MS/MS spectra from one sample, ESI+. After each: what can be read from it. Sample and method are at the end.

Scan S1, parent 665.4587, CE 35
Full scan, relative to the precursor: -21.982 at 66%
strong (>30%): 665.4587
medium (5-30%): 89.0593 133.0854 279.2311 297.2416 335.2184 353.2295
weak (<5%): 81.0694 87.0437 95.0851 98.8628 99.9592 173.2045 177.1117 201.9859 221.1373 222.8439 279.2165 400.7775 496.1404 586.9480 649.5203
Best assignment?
Formula candidates: C36H66NaO9+ (73% of fragment height). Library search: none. RT = 2.1 min

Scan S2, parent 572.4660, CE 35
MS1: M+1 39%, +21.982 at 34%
strong (>30%): 572.4657 [C36H62NO4+ (precursor)]
weak (<5%): 73.0281 [C3H5O2+] 87.0437 [C4H7O2+] 89.0593 121.0642 [C8H9O+] 133.0853 554.4557 [C36H60NO3+ (loss of H2O)]
Identity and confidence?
Best ion formula, uncertain: C36H62NO4+. RT = 2.2 min

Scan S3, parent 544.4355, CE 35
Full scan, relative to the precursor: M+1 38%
strong (>30%): 544.4348 [C34H58NO4+ (precursor)]
weak (<5%): 87.0436 [C4H7O2+] 89.0593 105.0694 [C8H9+] 133.0856 177.1117 358.2726 [C23H36NO2+ (loss of C11H22O2)] 456.9313 526.4248 [C34H56NO3+ (loss of H2O)]
Annotation?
Best ion formula, uncertain: C34H58NO4+. RT = 2.3 min

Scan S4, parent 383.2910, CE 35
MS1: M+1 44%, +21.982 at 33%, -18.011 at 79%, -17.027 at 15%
strong (>30%): 84.0441 [C4H6NO+] 130.0495 [C5H8NO3+] 147.0760 [C5H11N2O3+]
medium (5-30%): 69.0696 [C5H9+] 81.0696 [C6H9+] 83.0601 [C4H7N2+] 101.0706 [C4H9N2O+] 129.0656 [C5H9N2O2+] 212.0471 237.2201 [C16H29O+ (loss of C5H10N2O3)] 311.3113 383.2942
weak (<5%): 128.1430 [C8H18N+] 265.8523 378.0977
What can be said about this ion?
A weak lead: FA 16:1 amide of glutamine, C21H38N2O4, [M+H]+. RT = 2.4 min

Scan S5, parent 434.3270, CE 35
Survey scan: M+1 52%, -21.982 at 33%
strong (>30%): 434.3261 [C26H44NO4+ (precursor)]
medium (5-30%): 416.3156 [C26H42NO3+ (loss of H2O)]
weak (<5%): 120.8374 121.8362 193.7708 259.8164 351.3933 388.3219
Best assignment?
The ion is C26H44NO4+. This scan alone may not settle the call. RT = 2.4 min

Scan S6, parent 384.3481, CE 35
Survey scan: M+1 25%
strong (>30%): 228.1954 [C13H26NO2+ (loss of C10H20O)] 384.3473 [C23H46NO3+ (precursor)]
medium (5-30%): 102.0910 [C5H12NO+] 117.0905 [C6H13O2+] 124.9241 198.2210 [C13H28N+ (loss of C10H18O3)] 222.8639
Which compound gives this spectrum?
The ion is C23H46NO3+. This scan alone may not settle the call. RT = 2.4 min.
Possible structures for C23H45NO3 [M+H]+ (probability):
  Serinolamide A, CCCCCCCCCCCCCC=CCCC(=O)N(C)C(CO)COC 0.30
  something else 0.70

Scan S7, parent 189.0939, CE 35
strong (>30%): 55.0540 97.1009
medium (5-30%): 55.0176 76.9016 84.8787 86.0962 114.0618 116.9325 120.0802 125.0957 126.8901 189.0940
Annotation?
Losses from the precursor: C2H5NO2 to 114.0618. No formula scored well. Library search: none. RT = 2.5 min

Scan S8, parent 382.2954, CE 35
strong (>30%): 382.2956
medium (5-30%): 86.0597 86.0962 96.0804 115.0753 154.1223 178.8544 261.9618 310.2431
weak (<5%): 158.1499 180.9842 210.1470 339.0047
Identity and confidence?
Formula candidates: C22H40NO4+ (49% of fragment height). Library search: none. RT = 2.5 min

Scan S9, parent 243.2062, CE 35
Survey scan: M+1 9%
strong (>30%): 243.2061 [C13H27N2O2+ (precursor)]
medium (5-30%): 74.0597 [C3H8NO+ (loss of C10H19NO)] 124.1116 [C8H14N+ (loss of C5H13NO2)] 170.1170 [C9H16NO2+ (loss of C4H11N)]
weak (<5%): 57.0696 [C4H9+ (loss of C9H18N2O2)] 67.0540 [C5H7+ (loss of C8H20N2O2)] 70.0648 [C4H8N+ (loss of C9H19NO2)] 72.0804 [C4H10N+ (loss of C9H17NO2)] 79.0539 [C6H7+ (loss of C7H20N2O2)] 80.0722 82.0646 [C5H8N+ (loss of C8H19NO2)] 83.0778 98.0597 [C5H8NO+ (loss of C8H19NO)] 107.0851 [C8H11+ (loss of C5H16N2O2)] 110.0958 [C7H12N+ (loss of C6H15NO2)] 129.1018 [C6H13N2O+ (loss of C7H14O)] 152.1064 163.0745 169.1326 [C9H17N2O+ (loss of C4H10O)] 179.9352 187.1435 [C9H19N2O2+ (loss of C4H8)]
Which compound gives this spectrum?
C13H27N2O2+; most likely C13H26N2O2 as [M+H]+. No structure assigned. RT = 2.9 min

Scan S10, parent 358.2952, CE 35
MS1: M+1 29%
strong (>30%): 76.0390 [C2H6NO2+] 358.2949 [C20H40NO4+ (precursor)]
medium (5-30%): 70.0649 [C4H8N+] 81.0698 [C6H9+] 86.0962 [C5H12N+] 126.9237 307.6680
Best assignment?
The ion is C20H40NO4+. This scan alone may not settle the call. RT = 2.9 min

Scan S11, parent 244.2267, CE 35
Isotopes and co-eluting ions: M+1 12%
strong (>30%): 55.0541 [C4H7+ (loss of C10H23NO2)] 57.0697 [C4H9+ (loss of C10H21NO2)] 69.0696 [C5H9+ (loss of C9H21NO2)] 81.0696 [C6H9+ (loss of C8H21NO2)] 83.0852 [C6H11+ (loss of C8H19NO2)] 95.0852 [C7H11+ (loss of C7H19NO2)] 135.1164 191.1790 [C14H23+ (loss of 2 H2O + NH3)] 209.1895 [C14H25O+ (loss of H2O + NH3)] 244.2267 [C14H30NO2+ (precursor)]
medium (5-30%): 67.0540 [C5H7+ (loss of C9H23NO2)] 71.0854 [C5H11+ (loss of C9H19NO2)] 85.1010 [C6H13+ (loss of C8H17NO2)] 97.0646 [C6H9O+ (loss of C8H21NO)] 97.1008 [C7H13+ (loss of C7H17NO2)] 107.0853 [C8H11+ (loss of C6H19NO2)] 109.1008 [C8H13+ (loss of C6H17NO2)] 121.1008 [C9H13+ (loss of C5H17NO2)] 125.0958 [C8H13O+ (loss of C6H17NO)] 139.1114 153.1270 198.1852 [C12H24NO+ (loss of C2H6O)]
Annotation?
C14H30NO2+; most likely C14H29NO2 as [M+H]+. No structure assigned. RT = 3.0 min

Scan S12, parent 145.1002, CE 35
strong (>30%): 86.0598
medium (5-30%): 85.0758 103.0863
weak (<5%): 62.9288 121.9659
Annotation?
No formula scored well. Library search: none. The spectrum may be mixed. RT = 3.1 min

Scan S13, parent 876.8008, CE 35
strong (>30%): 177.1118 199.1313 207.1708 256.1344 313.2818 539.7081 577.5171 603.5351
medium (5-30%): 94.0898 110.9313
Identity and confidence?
The ion is C55H106NO6+. The spectrum may be mixed. RT = 3.2 min

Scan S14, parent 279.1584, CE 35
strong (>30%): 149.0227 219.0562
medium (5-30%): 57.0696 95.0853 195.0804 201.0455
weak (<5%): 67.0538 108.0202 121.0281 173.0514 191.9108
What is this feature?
The ion is C16H23O4+. The spectrum may be mixed. RT = 3.4 min

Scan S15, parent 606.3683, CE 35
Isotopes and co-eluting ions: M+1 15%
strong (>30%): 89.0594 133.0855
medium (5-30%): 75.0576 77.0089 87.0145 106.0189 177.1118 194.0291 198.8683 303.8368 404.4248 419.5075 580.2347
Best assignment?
Best ion formula, uncertain: C26H56NO14+. RT = 3.6 min

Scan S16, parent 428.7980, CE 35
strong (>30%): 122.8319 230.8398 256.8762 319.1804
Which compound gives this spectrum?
Likely inorganic or metal-containing ion. RT = 3.7 min

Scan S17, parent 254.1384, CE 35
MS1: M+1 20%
strong (>30%): 59.0135 [C2H3O2+ (loss of C11H17NO2)] 84.9868 87.0438 [C4H7O2+ (loss of C9H13NO2)] 110.9782 123.0800 [C8H11O+ (loss of C5H9NO3)] 146.0631 205.0636 236.1271 [C13H18NO3+ (loss of H2O)] 238.8383
Annotation?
Best ion formula, uncertain: C13H20NO4+. RT = 4.3 min

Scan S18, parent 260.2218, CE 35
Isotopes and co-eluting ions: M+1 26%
strong (>30%): 55.0514 95.0852 [C7H11+ (loss of C7H19NO3)] 207.1741 [C14H23O+ (loss of 2 H2O + NH3)] 260.2216 [C14H30NO3+ (precursor)]
What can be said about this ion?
Best ion formula, uncertain: C14H30NO3+. RT = 4.8 min

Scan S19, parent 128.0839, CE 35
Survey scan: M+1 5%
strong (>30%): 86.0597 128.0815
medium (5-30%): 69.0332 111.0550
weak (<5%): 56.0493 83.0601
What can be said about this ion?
No formula scored well. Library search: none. RT = 4.9 min

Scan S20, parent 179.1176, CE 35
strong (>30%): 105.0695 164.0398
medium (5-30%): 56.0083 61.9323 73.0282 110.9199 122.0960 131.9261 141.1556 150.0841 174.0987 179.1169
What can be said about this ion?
The ion is C10H15N2O+. This scan alone may not settle the call. RT = 5.1 min

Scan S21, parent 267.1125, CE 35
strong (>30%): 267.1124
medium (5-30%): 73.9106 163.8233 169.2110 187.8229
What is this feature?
Best ion formula, uncertain: C16H15N2O2+. RT = 5.3 min

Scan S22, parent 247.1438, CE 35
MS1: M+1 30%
strong (>30%): 60.0805 [C3H10N+ protonated trimethylamine] 118.0649 [C8H8N+ (*c1c[nH]c2ccccc12)] 146.0597 [C9H8NO+ (loss of C5H11NO)] 188.0702 [C11H10NO2+ (*C(Cc1c[nH]c2ccccc12)C(=O)O)]
medium (5-30%): 100.8585 145.0560 210.1771 245.2278
What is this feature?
Likely Hypaphorine, C[N+](C)(C)C(Cc1c[nH]c2ccccc12)C(=O)O (C14H19N2O2, [M]+). Likely class: Carboxylic acids and derivatives. RT = 5.4 min.
Possible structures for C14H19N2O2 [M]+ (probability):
  Hypaphorine, C[N+](C)(C)C(Cc1c[nH]c2ccccc12)C(=O)O 0.87
  something else 0.13

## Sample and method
Acquired on: Obitrap ID-X Tribrid
Sample: method: HILIC, positive ESI, metabolomics; run type: pooled QC; material: Bone
Dataset: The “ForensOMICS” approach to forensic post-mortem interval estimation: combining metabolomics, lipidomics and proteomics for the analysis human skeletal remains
